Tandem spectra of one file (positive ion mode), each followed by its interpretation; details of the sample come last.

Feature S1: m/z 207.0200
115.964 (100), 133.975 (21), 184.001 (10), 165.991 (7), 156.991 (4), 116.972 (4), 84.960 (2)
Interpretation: Likely inorganic or metal-containing ion. A better scan would help confirm this. Confidence 0.78. Eluted at 7.6 min.

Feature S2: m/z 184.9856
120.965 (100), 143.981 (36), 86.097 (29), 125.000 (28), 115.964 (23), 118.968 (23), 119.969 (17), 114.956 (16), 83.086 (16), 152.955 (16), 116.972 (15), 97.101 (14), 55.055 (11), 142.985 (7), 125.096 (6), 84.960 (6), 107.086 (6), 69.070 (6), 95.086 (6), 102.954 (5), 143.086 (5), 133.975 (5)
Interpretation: Likely inorganic or metal-containing ion. A better scan would help confirm this. Confidence 0.78. Eluted at 7.6 min.

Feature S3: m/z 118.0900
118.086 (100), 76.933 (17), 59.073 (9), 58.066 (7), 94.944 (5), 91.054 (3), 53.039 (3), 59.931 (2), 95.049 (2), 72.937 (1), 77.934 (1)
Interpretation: Formula: undetermined. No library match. Eluted at 7.5 min.

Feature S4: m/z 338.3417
338.342 (100, C22H44NO+ precursor), 69.070 (74, C5H9+), 83.086 (72, C6H11+), 97.101 (64, C7H13+), 57.070 (62, C4H9+), 95.086 (56, C7H11+), 81.070 (47, C6H9+), 135.117 (45, C10H15+), 71.086 (39, C5H11+), 109.101 (34, C8H13+), 303.304 (33, C22H39+ (loss of H2O + NH3)), 67.055 (27, C5H7+), 321.315 (26, C22H41O+ (loss of NH3)), 149.133 (25, C11H17+), 111.117 (23, C8H15+), 121.101 (23, C9H13+), 107.086 (21, C8H11+), 55.055 (20, C4H7+), 93.070 (20, C7H9+), 85.101 (18, C6H13+), 111.081 (18, C7H11O+), 97.065 (16, C6H9O+)
Interpretation: C22H44NO+; most likely C22H43NO as [M+H]+. No structure assigned. Likely class: Fatty Acyls. Confidence 0.93. Eluted at 7.6 min.

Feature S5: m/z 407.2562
169.026 (100, C4H10O5P+), 113.000 (44, CH6O4P+), 184.073 (16), 86.097 (6), 59.050 (5, C3H7O+), 71.086 (5, C5H11+), 95.085 (5, C7H11+), 327.197 (4), 348.295 (4), 204.155 (4), 274.295 (4), 63.938 (3), 168.001 (3)
Interpretation: C20H40O6P+; most likely C20H39O6P as [M+H]+. No structure assigned. Confidence 0.78. Eluted at 7.7 min.
Ranked candidates: CCCCCCCCCCCCCCCC(=O)OCC1COP(=O)(OC)O1 as [M+H]+ (in silico), p=16%; CCCCCCCCCCCCCCCC(=O)OCC(O)COP(=O)(O)OC as [M+H-H2O]+, p=9%; something else, p=75%

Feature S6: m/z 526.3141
341.305 (100, C21H41O3+), 88.039 (63, C3H6NO2+), 106.050 (37, C3H8NO3+), 155.010 (30, C3H8O5P+), 71.086 (18, C5H11+), 57.070 (16, C4H9+), 98.984 (13, H4O4P+), 60.045 (11, C2H6NO+), 85.101 (10, C6H13+), 95.085 (10, C7H11+), 173.022 (8, C3H10O6P+), 342.308 (6), 83.086 (6, C6H11+), 421.272 (5, C21H42O6P+), 97.101 (5, C7H13+), 184.073 (5, C5H15NO4P+), 81.070 (5, C6H9+), 104.107 (4, C5H14NO+), 354.299 (4), 67.055 (4), 446.673 (3), 109.102 (3)
Interpretation: Tentatively the lipid LPS 18:0 (C24H48NO9P, [M+H]+). Confidence 0.69. Eluted at 7.6 min.

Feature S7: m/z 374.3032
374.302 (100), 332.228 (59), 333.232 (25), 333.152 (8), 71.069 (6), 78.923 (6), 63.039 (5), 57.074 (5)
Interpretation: Composition C22H41NNaO2+; not identified further. Another ion of the same compound would help confirm this. Eluted at 7.5 min.

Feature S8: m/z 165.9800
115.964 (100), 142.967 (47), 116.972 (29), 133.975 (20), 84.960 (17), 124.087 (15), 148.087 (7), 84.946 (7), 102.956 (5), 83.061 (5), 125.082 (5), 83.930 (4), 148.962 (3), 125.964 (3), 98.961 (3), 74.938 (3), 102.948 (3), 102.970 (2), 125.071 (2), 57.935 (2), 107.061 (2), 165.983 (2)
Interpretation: Likely inorganic or metal-containing ion. Confidence 0.80. Eluted at 7.6 min.

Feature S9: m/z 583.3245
155.010 (100, C3H8O5P+), 341.305 (59, C21H41O3+), 98.984 (34, H4O4P+), 57.070 (20, C4H9+), 85.101 (16, C6H13+), 95.086 (14, C7H11+), 71.086 (13, C5H11+), 81.070 (5, C6H9+), 342.308 (5), 109.101 (5, C8H13+), 83.086 (5, C6H11+), 69.070 (4, C5H9+), 111.117 (4), 378.173 (4), 97.101 (4), 109.028 (3), 184.074 (3), 317.065 (3), 123.117 (3), 286.093 (3), 57.034 (3), 54.031 (2)
Interpretation: Probably LPI 18:0, C27H53O12P, as [M+H-H2O]+. Confidence 0.81. Eluted at 7.5 min.

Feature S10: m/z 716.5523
89.060 (100, C4H9O2+), 133.086 (59, C6H13O3+), 184.073 (19, C9H12O4+•), 177.112 (13, C8H17O4+), 87.044 (7, C4H7O2+)
Interpretation: C36H78NO12+; most likely C36H74O12 as [M+NH4]+. No structure assigned. Likely class: Organooxygen compounds. Confidence 0.75. Eluted at 7.6 min.
Ranked candidates for C36H74O12 [M+NH4]+: CCCCCCCCCCCCCCOCCOCCOCCOCCOCCOCCOCCOCCOCCOCCOCCO, p=46%; something else, p=54%

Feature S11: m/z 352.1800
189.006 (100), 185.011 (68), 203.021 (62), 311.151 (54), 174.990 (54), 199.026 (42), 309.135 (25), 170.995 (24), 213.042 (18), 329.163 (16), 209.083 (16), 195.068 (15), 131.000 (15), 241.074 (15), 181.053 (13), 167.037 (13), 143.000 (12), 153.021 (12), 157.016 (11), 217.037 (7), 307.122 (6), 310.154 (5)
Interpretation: Likely metal adduct ion. Confidence 0.76. Eluted at 7.7 min.

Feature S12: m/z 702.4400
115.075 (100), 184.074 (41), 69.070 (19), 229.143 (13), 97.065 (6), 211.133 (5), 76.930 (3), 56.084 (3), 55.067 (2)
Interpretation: Fragments with one fitting formula: 115.075 C6H11O2+, 97.065 C6H9O+, 69.070 C5H9+. Candidate ion formulas, none certain: C36H64NO12+ (86% of fragment height). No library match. Eluted at 7.6 min.

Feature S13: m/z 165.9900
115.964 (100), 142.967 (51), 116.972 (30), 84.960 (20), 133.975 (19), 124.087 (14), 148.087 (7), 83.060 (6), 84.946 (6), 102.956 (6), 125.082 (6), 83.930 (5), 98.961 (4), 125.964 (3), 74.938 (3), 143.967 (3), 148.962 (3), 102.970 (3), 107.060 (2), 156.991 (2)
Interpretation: Likely inorganic or metal-containing ion. Confidence 0.80. Eluted at 7.6 min.

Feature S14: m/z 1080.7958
59.050 (100, C3H7O+), 117.091 (31, C6H13O2+), 175.134 (17, C9H19O3+), 57.034 (16, C3H5O+), 115.076 (10, C6H11O2+), 101.096 (4, C6H13O+), 99.081 (4), 87.044 (3), 621.251 (3), 97.065 (2), 167.032 (2), 304.336 (2), 273.852 (2), 418.796 (2)
Interpretation: [M+NH4]+ of C54H110O19; best candidate, uncertain: CC(O)COC(C)COC(C)COC(C)COC(C)COC(C)COC(C)COC(C)COC(C)COC(C)COC(C)COC(C)COC(C)COC(C)COC(C)COC(C)COC(C)COC(C)CO. Likely class: Organooxygen compounds. Confidence 0.56. Eluted at 7.6 min.
Ranked candidates for C54H110O19 [M+NH4]+: CC(O)COC(C)COC(C)COC(C)COC(C)COC(C)COC(C)COC(C)COC(C)COC(C)COC(C)COC(C)COC(C)COC(C)COC(C)COC(C)COC(C)COC(C)CO, p=56%; something else, p=44%

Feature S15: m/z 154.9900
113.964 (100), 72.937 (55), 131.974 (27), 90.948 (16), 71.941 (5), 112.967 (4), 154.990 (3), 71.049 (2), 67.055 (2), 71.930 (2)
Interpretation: Likely inorganic or metal-containing ion. Confidence 0.80. Eluted at 7.6 min.

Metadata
Species: Mus musculus
MS platform: Q Exactive
Preparation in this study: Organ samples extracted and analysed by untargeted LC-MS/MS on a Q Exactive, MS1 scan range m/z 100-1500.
Sex: female
Material: heart
Project: ABX 3D Mouse Plates 22-28
MassIVE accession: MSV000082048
